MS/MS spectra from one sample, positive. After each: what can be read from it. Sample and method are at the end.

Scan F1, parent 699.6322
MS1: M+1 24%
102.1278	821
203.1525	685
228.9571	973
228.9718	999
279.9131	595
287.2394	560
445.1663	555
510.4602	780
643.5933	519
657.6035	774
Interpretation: Ion formula C42H84NO6+; adduct and structure open. The selected precursor is its M+1 isotope peak. Retention 13.0 min. CE 23.

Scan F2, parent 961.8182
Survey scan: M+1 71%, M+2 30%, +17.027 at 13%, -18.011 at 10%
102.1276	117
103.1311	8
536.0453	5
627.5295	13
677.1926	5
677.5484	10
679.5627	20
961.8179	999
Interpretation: Ion formula C61H110NaO6+; adduct and structure open. Retention 13.0 min. CE 23.

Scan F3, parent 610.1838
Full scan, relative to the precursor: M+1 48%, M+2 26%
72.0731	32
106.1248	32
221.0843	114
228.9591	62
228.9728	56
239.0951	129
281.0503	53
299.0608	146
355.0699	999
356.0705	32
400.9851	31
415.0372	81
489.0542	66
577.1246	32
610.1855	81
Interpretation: Reads as siloxane background ion. Estimated probability 0.95. Retention 13.0 min. CE 23.

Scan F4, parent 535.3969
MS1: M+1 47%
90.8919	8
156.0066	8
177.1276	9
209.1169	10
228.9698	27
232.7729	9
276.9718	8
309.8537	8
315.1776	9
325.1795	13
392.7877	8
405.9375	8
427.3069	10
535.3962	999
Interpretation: Ion formula probably C30H56NaO6+. Another ion of the same compound would help confirm this. Retention 13.0 min. CE 23.

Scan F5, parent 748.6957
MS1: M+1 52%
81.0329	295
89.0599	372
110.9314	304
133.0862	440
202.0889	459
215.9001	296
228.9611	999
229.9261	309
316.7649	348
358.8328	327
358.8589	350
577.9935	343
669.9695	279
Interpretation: Ion formula probably C51H90NO2+. Another ion of the same compound would help confirm this. Some main peaks are unassigned, so the spectrum may be mixed. Retention 13.0 min. CE 23.

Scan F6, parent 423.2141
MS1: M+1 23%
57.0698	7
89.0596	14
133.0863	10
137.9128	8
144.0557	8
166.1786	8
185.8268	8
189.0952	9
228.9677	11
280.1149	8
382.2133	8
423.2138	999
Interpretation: Ion formula probably C24H32NaO5+. Another ion of the same compound would help confirm this. Retention 13.0 min. CE 23.

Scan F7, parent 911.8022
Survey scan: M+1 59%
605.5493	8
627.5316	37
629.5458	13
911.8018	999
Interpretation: Ion formula probably C57H108NaO6+. Retention 13.0 min. CE 23.
Fragment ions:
  911.8018 = C57H108NaO6+ precursor
  629.5458 = C39H74NaO4+
  627.5316 = C39H72NaO4+

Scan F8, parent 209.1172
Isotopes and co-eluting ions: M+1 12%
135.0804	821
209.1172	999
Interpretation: C12H17O3+; most likely C12H16O3 as [M+H]+. No structure assigned. Estimated probability 0.77. Retention 13.0 min. CE 23.
Fragment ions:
  209.1172 = C12H17O3+ precursor
  135.0804 = C9H11O+ (C3H6O2 lost)

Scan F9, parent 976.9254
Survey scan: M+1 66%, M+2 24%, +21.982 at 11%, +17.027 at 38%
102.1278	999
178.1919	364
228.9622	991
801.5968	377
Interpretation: Ion formula probably C62H122NO6+. Retention 13.0 min. CE 23.

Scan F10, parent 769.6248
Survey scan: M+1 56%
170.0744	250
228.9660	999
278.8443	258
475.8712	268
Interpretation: Ion formula probably C51H86KO2+. Another ion of the same compound would help confirm this. Retention 13.1 min. CE 23.

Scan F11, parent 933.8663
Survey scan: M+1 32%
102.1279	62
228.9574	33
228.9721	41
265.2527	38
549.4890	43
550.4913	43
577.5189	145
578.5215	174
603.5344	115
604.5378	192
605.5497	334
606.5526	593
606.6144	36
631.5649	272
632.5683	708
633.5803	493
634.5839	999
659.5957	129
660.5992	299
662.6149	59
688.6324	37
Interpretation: Ion formula C59H114NO6+; adduct and structure open. The selected precursor is its M+1 isotope peak. Retention 13.1 min. CE 23.

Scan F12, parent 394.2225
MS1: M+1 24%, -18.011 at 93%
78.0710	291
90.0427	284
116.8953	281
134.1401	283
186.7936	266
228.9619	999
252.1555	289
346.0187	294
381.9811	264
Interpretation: Ion formula probably C21H32NO6+. This scan alone may not settle the call. Some main peaks are unassigned, so the spectrum may be mixed. Retention 13.1 min. CE 23.

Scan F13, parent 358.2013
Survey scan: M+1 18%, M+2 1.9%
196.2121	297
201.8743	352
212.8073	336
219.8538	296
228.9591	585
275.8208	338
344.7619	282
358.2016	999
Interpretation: Ion formula probably C21H28NO4+. This scan alone may not settle the call. Retention 13.1 min. CE 23.

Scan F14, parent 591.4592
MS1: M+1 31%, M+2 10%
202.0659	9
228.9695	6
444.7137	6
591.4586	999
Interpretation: Ion formula C34H64NaO6+; adduct and structure open. Another ion of the same compound would help confirm this. Retention 13.1 min. CE 23.

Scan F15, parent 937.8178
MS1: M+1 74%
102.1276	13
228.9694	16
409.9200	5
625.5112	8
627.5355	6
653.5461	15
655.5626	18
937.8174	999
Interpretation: Ion formula C59H110NaO6+; adduct and structure open. Another ion of the same compound would help confirm this. Retention 13.1 min. CE 23.

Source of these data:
Organism or sample type: Homo sapiens
Acquired on: Thermo Orbitrap Exploris 240
Preparation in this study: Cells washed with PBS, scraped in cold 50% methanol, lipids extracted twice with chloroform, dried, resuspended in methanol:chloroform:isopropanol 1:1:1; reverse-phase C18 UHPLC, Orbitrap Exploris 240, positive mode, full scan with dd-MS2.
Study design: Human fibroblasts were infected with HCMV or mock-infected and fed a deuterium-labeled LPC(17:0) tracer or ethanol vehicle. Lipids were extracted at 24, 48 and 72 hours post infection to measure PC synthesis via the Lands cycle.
Strain: HFF-hTERT fibroblasts
Time: 24 hours post infection
Material: cultured fibroblast cells
Treatment: HCMV infection (TB40/E-GFP)
Study: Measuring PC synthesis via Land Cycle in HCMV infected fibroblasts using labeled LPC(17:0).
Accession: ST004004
